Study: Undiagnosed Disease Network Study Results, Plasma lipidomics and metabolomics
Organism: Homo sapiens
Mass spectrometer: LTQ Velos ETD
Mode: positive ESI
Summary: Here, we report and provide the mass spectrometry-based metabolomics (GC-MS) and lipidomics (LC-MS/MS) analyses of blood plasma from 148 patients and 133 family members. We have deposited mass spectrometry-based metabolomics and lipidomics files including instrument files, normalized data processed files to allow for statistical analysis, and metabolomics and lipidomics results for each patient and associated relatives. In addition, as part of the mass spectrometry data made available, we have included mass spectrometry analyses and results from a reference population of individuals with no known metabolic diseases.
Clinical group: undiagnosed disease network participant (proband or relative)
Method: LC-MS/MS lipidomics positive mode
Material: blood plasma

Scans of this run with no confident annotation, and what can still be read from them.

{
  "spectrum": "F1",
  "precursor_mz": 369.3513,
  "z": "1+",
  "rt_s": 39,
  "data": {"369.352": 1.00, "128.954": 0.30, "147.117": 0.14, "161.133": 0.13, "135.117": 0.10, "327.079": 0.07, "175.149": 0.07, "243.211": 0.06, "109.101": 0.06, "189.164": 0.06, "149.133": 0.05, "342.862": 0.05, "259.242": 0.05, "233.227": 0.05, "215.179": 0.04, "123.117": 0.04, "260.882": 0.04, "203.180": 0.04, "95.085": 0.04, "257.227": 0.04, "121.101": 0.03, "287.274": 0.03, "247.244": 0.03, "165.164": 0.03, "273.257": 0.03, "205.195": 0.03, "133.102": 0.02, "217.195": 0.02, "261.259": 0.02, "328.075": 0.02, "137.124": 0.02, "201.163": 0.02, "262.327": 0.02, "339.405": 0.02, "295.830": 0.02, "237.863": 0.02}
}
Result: [M+H-H2O]+ of C27H46O; best candidate, uncertain: Cholesterol, CC(C)CCCC(C)C1CCC2C3CC=C4CC(O)CCC4(C)C3CCC12C. Likely class: Steroids and steroid derivatives.
Structure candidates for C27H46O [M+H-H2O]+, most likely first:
Cholesterol, CC(C)CCCC(C)C1CCC2C3CC=C4CC(O)CCC4(C)C3CCC12C (0.56)
not listed (0.44)
Fragment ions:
m/z 369.352 precursor
m/z 287.274 C21H35+ loss of C6H10
m/z 273.257 C20H33+ loss of C7H12
m/z 261.259 C19H33+ loss of C8H12
m/z 259.242 C19H31+ loss of C8H14
m/z 257.227 C19H29+ loss of C8H16
m/z 243.211 C18H27+ loss of C9H18
m/z 233.227 C17H29+ loss of C10H16
m/z 217.195 C16H25+ loss of C11H20
m/z 215.179 C16H23+ loss of C11H22
m/z 205.195 C15H25+ loss of C12H20
m/z 203.180 C15H23+ loss of C12H22
m/z 201.163 C15H21+ loss of C12H24
m/z 189.164 C14H21+ loss of C13H24
m/z 175.149 C13H19+ loss of C14H26
m/z 165.164 C12H21+
m/z 161.133 C12H17+
m/z 149.133 C11H17+
m/z 147.117 C11H15+
m/z 135.117 C10H15+
m/z 133.102 C10H13+
m/z 123.117 C9H15+
m/z 121.101 C9H13+
m/z 109.101 C8H13+
m/z 95.085 C7H11+

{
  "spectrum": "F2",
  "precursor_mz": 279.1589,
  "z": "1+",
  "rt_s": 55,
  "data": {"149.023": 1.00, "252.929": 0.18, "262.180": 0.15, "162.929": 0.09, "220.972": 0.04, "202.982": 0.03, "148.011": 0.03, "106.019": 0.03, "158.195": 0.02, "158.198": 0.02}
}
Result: Likely formula C16H22O4 ([M+H]+, ion C16H23O4+). Likely class: Benzene and substituted derivatives. A better scan would help confirm this.
Structure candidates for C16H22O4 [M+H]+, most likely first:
Dibutyl phthalate, CCCCOC(=O)c1ccccc1C(=O)OCCCC (0.30)
Diisobutyl phthalate, CC(C)COC(=O)c1ccccc1C(=O)OCC(C)C (0.10)
MEHP, CCCCC(CC)COC(=O)c1ccccc1C(=O)O (0.07)
Octyl hydrogen phthalate, CCCCCCCCOC(=O)c1ccccc1C(=O)O (0.05)
not listed (0.48)
Fragment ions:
m/z 149.023 C8H5O3+ loss of C8H18O

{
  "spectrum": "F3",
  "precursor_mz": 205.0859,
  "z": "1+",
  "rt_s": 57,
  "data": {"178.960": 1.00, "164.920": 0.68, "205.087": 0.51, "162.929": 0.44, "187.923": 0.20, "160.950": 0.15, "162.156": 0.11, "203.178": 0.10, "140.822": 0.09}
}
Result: Reads as inorganic or metal-containing ion.

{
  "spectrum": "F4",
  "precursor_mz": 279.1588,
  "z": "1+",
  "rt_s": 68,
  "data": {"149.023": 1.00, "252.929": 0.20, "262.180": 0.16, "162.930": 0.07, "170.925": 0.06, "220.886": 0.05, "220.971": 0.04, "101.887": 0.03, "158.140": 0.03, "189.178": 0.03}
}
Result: Likely formula C16H22O4 ([M+H]+, ion C16H23O4+). Likely class: Benzene and substituted derivatives. A better scan would help confirm this.
Structure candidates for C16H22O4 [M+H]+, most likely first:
Dibutyl phthalate, CCCCOC(=O)c1ccccc1C(=O)OCCCC (0.30)
Diisobutyl phthalate, CC(C)COC(=O)c1ccccc1C(=O)OCC(C)C (0.10)
MEHP, CCCCC(CC)COC(=O)c1ccccc1C(=O)O (0.07)
Octyl hydrogen phthalate, CCCCCCCCOC(=O)c1ccccc1C(=O)O (0.05)
not listed (0.48)
Fragment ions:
m/z 149.023 C8H5O3+ loss of C8H18O

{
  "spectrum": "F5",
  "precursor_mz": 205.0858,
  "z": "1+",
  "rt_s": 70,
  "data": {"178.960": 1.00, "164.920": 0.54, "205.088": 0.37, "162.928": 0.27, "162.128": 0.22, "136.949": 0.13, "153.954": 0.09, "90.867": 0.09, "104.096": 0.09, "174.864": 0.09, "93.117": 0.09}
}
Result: Reads as inorganic or metal-containing ion.

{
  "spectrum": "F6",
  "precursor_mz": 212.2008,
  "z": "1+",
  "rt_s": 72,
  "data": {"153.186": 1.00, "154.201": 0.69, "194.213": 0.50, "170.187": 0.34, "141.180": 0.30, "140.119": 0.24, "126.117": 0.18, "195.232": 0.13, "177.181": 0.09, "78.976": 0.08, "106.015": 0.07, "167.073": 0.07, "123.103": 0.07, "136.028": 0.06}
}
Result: Ion formula probably C13H26NO+. A better scan would help confirm this. Some main peaks are unassigned, so the spectrum may be mixed.

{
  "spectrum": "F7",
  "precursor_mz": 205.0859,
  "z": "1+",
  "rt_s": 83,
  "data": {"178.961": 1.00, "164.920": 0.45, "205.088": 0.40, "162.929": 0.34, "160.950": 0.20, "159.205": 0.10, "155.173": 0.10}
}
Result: Reads as inorganic or metal-containing ion.

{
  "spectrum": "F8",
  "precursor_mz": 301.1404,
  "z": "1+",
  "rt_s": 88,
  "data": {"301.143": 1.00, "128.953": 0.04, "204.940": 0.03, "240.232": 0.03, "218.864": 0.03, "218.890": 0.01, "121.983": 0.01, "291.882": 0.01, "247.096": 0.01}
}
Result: Ion formula C16H22NaO4+; adduct and structure open. Another ion of the same compound would help confirm this.

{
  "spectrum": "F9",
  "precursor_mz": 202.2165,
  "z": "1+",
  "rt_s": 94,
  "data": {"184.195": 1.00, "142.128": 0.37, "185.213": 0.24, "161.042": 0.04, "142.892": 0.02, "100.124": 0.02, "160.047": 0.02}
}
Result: Ion formula C12H28NO+; adduct and structure open. A better scan would help confirm this. Some main peaks are unassigned, so the spectrum may be mixed.

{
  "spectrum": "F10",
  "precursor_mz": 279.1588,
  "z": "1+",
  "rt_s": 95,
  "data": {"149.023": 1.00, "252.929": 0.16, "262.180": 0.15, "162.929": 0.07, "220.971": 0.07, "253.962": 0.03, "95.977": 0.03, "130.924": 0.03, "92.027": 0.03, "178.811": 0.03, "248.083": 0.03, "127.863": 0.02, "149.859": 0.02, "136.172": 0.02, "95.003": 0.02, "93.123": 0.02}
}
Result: Likely formula C16H22O4 ([M+H]+, ion C16H23O4+). Likely class: Benzene and substituted derivatives. A better scan would help confirm this.
Structure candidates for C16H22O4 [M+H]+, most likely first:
Dibutyl phthalate, CCCCOC(=O)c1ccccc1C(=O)OCCCC (0.23)
Diisobutyl phthalate, CC(C)COC(=O)c1ccccc1C(=O)OCC(C)C (0.06)
Octyl hydrogen phthalate, CCCCCCCCOC(=O)c1ccccc1C(=O)O (0.05)
not listed (0.66)
Fragment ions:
m/z 149.023 C8H5O3+ loss of C8H18O

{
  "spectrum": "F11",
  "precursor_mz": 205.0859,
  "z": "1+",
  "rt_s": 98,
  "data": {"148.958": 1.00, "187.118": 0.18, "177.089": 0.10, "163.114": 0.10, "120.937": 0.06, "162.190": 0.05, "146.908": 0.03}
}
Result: Reads as inorganic or metal-containing ion. A better scan would help confirm this.

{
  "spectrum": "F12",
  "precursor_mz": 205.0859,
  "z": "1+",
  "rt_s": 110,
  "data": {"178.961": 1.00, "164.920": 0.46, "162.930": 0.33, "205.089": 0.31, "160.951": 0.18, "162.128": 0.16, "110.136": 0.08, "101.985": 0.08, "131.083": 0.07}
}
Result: Reads as inorganic or metal-containing ion.

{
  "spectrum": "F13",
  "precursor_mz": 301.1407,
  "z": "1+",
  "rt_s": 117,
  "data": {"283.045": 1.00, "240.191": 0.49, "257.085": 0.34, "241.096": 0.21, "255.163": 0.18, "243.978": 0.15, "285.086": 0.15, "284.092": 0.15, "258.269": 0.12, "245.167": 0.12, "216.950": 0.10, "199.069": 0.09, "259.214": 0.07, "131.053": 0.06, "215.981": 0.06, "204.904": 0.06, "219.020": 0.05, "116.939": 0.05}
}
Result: Ion formula C16H22NaO4+; adduct and structure open. Another ion of the same compound would help confirm this. Some main peaks are unassigned, so the spectrum may be mixed.

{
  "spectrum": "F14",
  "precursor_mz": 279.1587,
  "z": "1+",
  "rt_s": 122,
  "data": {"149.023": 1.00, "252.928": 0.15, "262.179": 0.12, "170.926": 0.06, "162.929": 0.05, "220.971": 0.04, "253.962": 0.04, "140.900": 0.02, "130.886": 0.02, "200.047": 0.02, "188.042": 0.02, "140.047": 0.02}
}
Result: Likely formula C16H22O4 ([M+H]+, ion C16H23O4+). Likely class: Benzene and substituted derivatives. A better scan would help confirm this.
Structure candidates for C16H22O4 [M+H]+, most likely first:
Dibutyl phthalate, CCCCOC(=O)c1ccccc1C(=O)OCCCC (0.30)
Diisobutyl phthalate, CC(C)COC(=O)c1ccccc1C(=O)OCC(C)C (0.07)
MEHP, CCCCC(CC)COC(=O)c1ccccc1C(=O)O (0.04)
Octyl hydrogen phthalate, CCCCCCCCOC(=O)c1ccccc1C(=O)O (0.04)
not listed (0.55)
Fragment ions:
m/z 149.023 C8H5O3+ loss of C8H18O

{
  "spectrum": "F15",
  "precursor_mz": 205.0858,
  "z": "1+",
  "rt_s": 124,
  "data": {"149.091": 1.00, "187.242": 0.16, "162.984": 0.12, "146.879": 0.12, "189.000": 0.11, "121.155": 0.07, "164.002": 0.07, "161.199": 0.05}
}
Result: Ion formula probably C12H13O3+. A better scan would help confirm this. Some main peaks are unassigned, so the spectrum may be mixed.

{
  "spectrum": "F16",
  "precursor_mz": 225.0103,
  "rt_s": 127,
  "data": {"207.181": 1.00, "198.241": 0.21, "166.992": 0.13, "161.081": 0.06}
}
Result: Reads as inorganic or metal-containing ion. A better scan would help confirm this.
